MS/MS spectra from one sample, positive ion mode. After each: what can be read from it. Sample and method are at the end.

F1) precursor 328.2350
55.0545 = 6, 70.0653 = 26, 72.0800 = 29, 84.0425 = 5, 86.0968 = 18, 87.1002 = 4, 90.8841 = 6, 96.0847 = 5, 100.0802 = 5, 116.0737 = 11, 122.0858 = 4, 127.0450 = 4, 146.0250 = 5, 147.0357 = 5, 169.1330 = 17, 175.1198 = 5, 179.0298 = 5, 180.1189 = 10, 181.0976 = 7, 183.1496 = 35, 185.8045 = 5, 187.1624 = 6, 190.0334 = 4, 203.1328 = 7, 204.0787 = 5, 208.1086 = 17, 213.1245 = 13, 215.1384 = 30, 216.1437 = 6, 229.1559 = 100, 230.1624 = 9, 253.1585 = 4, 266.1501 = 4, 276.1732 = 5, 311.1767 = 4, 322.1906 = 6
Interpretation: Ion formula probably C14H34NO7+. The call may need more than this one scan. Much of the strong signal is not assigned to this ion. Elutes at 2.2 min.

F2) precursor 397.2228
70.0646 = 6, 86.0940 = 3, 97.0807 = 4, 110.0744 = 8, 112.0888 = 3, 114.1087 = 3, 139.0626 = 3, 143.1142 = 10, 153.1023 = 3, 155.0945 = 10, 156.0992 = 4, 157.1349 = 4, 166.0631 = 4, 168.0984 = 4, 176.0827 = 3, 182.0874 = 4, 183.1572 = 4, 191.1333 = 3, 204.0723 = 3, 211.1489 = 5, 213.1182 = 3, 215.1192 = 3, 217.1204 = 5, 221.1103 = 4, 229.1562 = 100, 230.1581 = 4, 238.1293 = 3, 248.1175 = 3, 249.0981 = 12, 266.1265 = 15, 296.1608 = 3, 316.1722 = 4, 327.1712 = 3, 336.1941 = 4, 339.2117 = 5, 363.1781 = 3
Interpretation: Ion formula probably C21H33O7+. Confidence 0.59. Elutes at 2.3 min.
Fragment ions: m/z 211.1489 C16H19+; m/z 217.1204 C14H17O2+; m/z 229.1562 C16H21O+; m/z 249.0981 C10H17O7+

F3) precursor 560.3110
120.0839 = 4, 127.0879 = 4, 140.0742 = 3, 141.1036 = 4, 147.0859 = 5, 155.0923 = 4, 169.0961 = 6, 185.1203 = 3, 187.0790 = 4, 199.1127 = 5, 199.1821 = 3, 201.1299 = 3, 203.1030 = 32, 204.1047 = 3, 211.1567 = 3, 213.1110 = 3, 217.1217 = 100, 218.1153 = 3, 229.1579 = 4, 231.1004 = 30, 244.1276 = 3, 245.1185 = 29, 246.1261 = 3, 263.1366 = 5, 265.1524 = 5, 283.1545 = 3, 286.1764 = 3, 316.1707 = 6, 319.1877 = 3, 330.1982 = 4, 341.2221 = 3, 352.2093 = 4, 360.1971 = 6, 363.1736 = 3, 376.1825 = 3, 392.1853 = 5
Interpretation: Ion formula probably C23H42N7O9+. This ion alone may not settle the call. Confidence 0.51. Elutes at 2.2 min.
Fragment ions: m/z 127.0879 C6H11N2O+; m/z 169.0961 C8H13N2O2+; m/z 330.1982 C10H28N5O7+; m/z 392.1853 C13H26N7O7+

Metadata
Source: Pseudomonas aeruginosa
Mass spectrometer: microTOF LC
Run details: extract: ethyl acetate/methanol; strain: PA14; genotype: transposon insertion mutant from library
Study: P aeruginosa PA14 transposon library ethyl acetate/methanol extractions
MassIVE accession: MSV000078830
